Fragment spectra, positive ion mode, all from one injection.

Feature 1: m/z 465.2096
{(303.1548,100) C13H23N2O6+ (C6H10O5 lost);(465.2092,57) precursor;(98.0605,43) C5H8NO+;(235.1075,24) C12H15N2O3+;(116.0709,17) C5H10NO2+;(250.1076,8) C13H16NO4+;(218.0800,8);(99.0446,7) C5H7O2+;(188.0918,7) C8H14NO4+;(85.0289,6) C4H5O2+;(176.0714,6) C10H10NO2+;(238.1080,6) C12H16NO4+;(289.0904,5);(285.1456,5) C13H21N2O5+ (C6H12O6 lost);(272.0670,4);(157.0972,4);(127.0868,4);(190.0873,3);(97.0290,3);(353.0915,3);(241.0087,2);(257.1515,2);(127.0392,2)}
Annotation: [M+H]+ of C19H32N2O11; a weak lead is COC1=C(NC(CCC(N)=O)COC2OC(CO)C(O)C(O)C2O)CC(O)(CO)CC1=O or something close to it. It comes off at 0.7 min.
Chance of each structure for C19H32N2O11 [M+H]+: COC1=C(NC(CCC(N)=O)COC2OC(CO)C(O)C(O)C2O)CC(O)(CO)CC1=O 0.26; COC1=C(NC(CCC(N)=O)COC2C(CO)OC(O)C(O)C2O)CC(O)(CO)CC1=O 0.13; none of these 0.61

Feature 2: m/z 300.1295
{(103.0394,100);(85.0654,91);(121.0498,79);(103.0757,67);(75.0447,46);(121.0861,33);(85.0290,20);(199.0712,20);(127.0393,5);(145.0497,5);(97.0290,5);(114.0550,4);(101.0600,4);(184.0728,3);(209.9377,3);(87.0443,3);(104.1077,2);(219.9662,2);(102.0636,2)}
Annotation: By mass alone: 121.0861 C5H13O3+, 121.0498 C4H9O4+, 103.0757 C5H11O2+, 103.0394 C4H7O3+, 85.0654 C5H9O+, 85.0290 C4H5O2+, 75.0447 C3H7O2+. It comes off at 0.8 min.

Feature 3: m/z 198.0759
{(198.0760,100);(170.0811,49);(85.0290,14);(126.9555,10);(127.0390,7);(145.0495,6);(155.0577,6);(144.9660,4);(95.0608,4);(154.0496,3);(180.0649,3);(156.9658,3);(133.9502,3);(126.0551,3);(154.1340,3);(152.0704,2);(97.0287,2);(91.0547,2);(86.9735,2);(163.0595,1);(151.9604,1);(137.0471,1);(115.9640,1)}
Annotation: Mass differences fit CO to 170.0811. Formula candidates: C9H12NO4+ (score 0.92, explains 55%). If right, neutral C9H11NO4, [M+H]+. If C9H12NO4+: main product ions: 170.0811 C8H12NO3+, 154.0496 C7H8NO3+, 152.0704 C8H10NO2+, 145.0495 C6H9O4+, 127.0390 C6H7O3+, 126.0551 C6H8NO2+, 85.0290 C4H5O2+. It comes off at 1.4 min.

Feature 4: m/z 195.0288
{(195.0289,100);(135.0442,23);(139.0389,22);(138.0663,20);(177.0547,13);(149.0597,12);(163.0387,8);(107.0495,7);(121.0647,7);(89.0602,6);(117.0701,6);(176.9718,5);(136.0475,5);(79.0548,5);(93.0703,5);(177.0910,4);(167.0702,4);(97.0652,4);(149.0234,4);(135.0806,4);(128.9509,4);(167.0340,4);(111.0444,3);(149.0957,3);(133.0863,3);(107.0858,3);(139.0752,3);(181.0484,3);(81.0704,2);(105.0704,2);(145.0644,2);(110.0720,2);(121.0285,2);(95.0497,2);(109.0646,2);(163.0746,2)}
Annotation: Composition C9H7O5+; not identified further. It comes off at 2.4 min.

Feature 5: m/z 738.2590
{(116.0709,100) C5H10NO2+;(163.0389,85) C9H7O3+;(325.0916,20) C15H17O8+;(85.0290,8) C4H5O2+;(429.1360,5);(430.1411,4);(592.2015,3);(153.0548,3);(97.0288,2);(129.0550,2)}
Annotation: Likely formula C34H43NO17 ([M+H]+, ion C34H44NO17+). It comes off at 3.0 min.

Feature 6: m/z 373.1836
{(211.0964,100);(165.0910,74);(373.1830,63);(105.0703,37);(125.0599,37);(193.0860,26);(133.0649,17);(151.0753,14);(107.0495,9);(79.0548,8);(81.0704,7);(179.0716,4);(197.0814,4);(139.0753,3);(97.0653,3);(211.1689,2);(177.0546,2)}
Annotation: By mass alone: 125.0599 C7H9O2+, 107.0495 C7H7O+, 105.0703 C8H9+, 81.0704 C6H9+, 79.0548 C6H7+. It comes off at 3.2 min.

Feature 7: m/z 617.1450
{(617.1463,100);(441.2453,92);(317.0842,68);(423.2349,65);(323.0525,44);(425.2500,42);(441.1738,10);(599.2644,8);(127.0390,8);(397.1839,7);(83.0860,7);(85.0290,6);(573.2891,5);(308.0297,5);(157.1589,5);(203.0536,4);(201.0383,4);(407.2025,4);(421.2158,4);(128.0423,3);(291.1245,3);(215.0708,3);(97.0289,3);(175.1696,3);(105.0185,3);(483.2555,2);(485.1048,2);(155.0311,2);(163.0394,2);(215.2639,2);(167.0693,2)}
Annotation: Ion formula probably C27H30NaO15+. Another ion of the same compound would help confirm this. It comes off at 3.5 min.

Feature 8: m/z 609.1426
{(301.0705,100) C16H13O6+;(286.0471,18) C15H10O6+•;(433.1308,15);(477.1027,6) C22H21O12+ (C5H8O4 lost);(275.1085,5);(107.0860,4) C8H11+;(267.1594,4) C15H23O4+;(95.0860,4);(203.1792,4);(81.0706,4);(105.0704,3);(204.1827,3);(271.0597,3);(109.1016,3);(147.1166,3);(135.1172,2);(93.0705,2);(121.1017,2);(119.0858,2)}
Annotation: Likely formula C27H28O16 ([M+H]+, ion C27H29O16+). It comes off at 3.6 min.

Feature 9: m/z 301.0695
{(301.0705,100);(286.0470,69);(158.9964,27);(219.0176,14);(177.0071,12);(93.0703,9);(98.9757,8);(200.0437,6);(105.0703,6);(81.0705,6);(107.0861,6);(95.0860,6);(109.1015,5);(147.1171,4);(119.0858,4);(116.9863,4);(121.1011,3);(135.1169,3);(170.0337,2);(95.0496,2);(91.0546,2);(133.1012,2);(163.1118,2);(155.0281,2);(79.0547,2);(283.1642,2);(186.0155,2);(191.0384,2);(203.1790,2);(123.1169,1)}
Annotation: By mass alone: 119.0858 C9H11+, 107.0861 C8H11+, 105.0703 C8H9+, 95.0860 C7H11+, 93.0703 C7H9+, 81.0705 C6H9+. It comes off at 3.6 min.

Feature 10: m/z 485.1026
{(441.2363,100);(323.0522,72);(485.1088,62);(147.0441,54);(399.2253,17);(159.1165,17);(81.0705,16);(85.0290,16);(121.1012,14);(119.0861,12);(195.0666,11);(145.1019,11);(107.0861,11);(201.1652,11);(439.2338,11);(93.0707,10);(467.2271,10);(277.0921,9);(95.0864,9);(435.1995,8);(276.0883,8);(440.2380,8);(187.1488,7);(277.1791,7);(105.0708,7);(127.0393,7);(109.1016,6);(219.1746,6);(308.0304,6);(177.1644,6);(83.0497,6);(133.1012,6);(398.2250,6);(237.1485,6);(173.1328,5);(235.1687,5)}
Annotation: By mass alone: 173.1328 C13H17+, 145.1019 C11H13+, 133.1012 C10H13+, 127.0393 C6H7O3+, 121.1012 C9H13+, 119.0861 C9H11+, 109.1016 C8H13+, 107.0861 C8H11+, 85.0290 C4H5O2+, 83.0497 C5H7O+, 81.0705 C6H9+. It comes off at 3.6 min.

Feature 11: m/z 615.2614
{(615.2617,100) precursor;(439.2300,43) C21H36NaO8+ (C6H8O6 lost);(421.2195,25) C21H34NaO7+ (C6H10O7 lost);(437.2130,13);(423.2348,10) C21H36NaO7+ (C6H8O7 lost);(219.0477,9) C6H12NaO7+;(217.0319,7) C6H10NaO7+;(403.2093,6) C21H32NaO6+;(201.0370,6) C6H10NaO6+;(261.1824,5) C15H26NaO2+;(405.2251,5) C21H34NaO6+;(199.0211,5) C6H8NaO6+;(243.1718,4) C15H24NaO+;(597.2488,4);(155.0316,3) C5H8NaO4+;(245.1880,3) C15H26NaO+;(579.2395,3);(401.1930,3) C21H30NaO6+;(379.1001,3) C16H20NaO9+;(407.2402,2) C21H36NaO6+;(419.2020,2);(151.0005,2) C5H4NaO4+;(181.0112,2) C6H6NaO5+;(235.0423,2);(455.2236,2);(107.0858,1);(203.0530,1);(153.0158,1);(191.1431,1);(123.0053,1);(215.0163,1)}
Annotation: Likely formula C27H44O14 ([M+Na]+, ion C27H44NaO14+). Another ion of the same compound would help confirm this. It comes off at 3.8 min.

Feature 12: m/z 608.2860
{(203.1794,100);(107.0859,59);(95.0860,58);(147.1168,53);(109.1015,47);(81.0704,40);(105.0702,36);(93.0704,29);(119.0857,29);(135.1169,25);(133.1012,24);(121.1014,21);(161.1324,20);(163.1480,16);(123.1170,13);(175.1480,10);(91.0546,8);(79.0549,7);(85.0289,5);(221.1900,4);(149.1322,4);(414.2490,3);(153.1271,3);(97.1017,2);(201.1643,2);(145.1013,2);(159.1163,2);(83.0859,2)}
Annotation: By mass alone: 163.1480 C12H19+, 161.1324 C12H17+, 147.1168 C11H15+, 135.1169 C10H15+, 133.1012 C10H13+, 123.1170 C9H15+, 121.1014 C9H13+, 119.0857 C9H11+, 109.1015 C8H13+, 107.0859 C8H11+, 105.0702 C8H9+, 95.0860 C7H11+, 93.0704 C7H9+, 91.0546 C7H7+, 85.0289 C4H5O2+, 81.0704 C6H9+, 79.0549 C6H7+. Formula candidates: C34H42NO9+ (score 0.28, explains 100%). It comes off at 3.8 min.

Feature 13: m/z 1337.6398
{(469.3305,100);(85.0289,96) C4H5O2+;(97.0288,78) C5H5O2+;(111.0443,78) C6H7O2+;(451.3207,75) C30H43O3+;(279.1072,47) C11H19O8+;(225.0758,46) C11H13O5+;(83.0496,45) C5H7O+;(405.3142,45);(129.0546,42) C6H9O3+;(115.0392,38) C5H7O3+;(433.3105,36) C30H41O2+;(217.1588,31) C15H21O+;(187.1485,29) C14H19+;(189.1635,28) C14H21+;(439.3184,28);(203.1801,27) C15H23+;(235.1689,27) C15H23O2+;(243.0864,24) C11H15O6+;(293.1225,23);(201.1637,22) C15H21+;(177.1637,21) C13H21+;(239.0920,21) C12H15O5+;(421.3107,20) C29H41O2+;(423.3251,20);(393.3160,20) C28H41O+;(95.0496,19) C6H7O+;(159.1166,19) C12H15+;(199.1482,19) C15H19+;(175.1475,16) C13H19+;(387.3044,16) C29H39+;(425.3394,14);(203.1437,13) C14H19O+;(173.1328,13) C13H17+;(147.0651,13) C6H11O4+;(119.0861,13) C9H11+}
Annotation: Composition C63H101O30+; not identified further. It comes off at 4.0 min.

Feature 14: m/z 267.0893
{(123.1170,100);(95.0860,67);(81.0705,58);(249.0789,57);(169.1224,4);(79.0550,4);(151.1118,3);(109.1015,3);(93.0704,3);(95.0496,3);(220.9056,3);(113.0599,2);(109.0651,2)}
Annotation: Mass differences fit H2O to 249.0789. Formula candidates: C10H19O6S+ (score 0.64, explains 88%); C13H16ClN2O2+ (score 0.30, explains 88%). If right, neutral C10H18O6S, [M+H]+. If C10H19O6S+: fragments: 249.0789 C10H17O5S+, 169.1224 C10H17O2+, 123.1170 C9H15+, 95.0860 C7H11+, 81.0705 C6H9+. It comes off at 4.1 min.

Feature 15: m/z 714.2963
{(163.0753,100) C10H11O2+;(327.1436,17) C16H23O7+;(309.1327,10);(107.0859,9) C8H11+;(135.0805,8) C9H11O+;(181.0858,5) C10H13O3+;(153.0909,4) C9H13O2+;(119.0858,4);(91.0548,3);(373.1498,2)}
Annotation: Ion formula probably C33H48NO16+. It comes off at 4.3 min.

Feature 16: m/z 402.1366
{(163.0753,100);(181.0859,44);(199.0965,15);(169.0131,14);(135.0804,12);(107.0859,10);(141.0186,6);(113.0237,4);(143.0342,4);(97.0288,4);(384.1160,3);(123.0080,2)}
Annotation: Formula candidates: C21H24NO5S+ (score 0.79, explains 94%). If right, neutral C21H23NO5S, [M+H]+. If C21H24NO5S+: assigned ions: 199.0965 C10H15O4+, 181.0859 C10H13O3+, 169.0131 C7H5O5+, 163.0753 C10H11O2+, 143.0342 C6H7O4+, 141.0186 C6H5O4+, 135.0804 C9H11O+, 113.0237 C5H5O3+, 107.0859 C8H11+, 97.0288 C5H5O2+. It comes off at 4.5 min.

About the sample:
Source: Stachytarpheta cayennensis
Mass spectrometer: Q Exactive
Material: plant
Method: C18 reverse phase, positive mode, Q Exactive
Latitude and longitude as deposited: 21.64 N, 158.06 W
Extract: methanol-water (4:1)
Dataset: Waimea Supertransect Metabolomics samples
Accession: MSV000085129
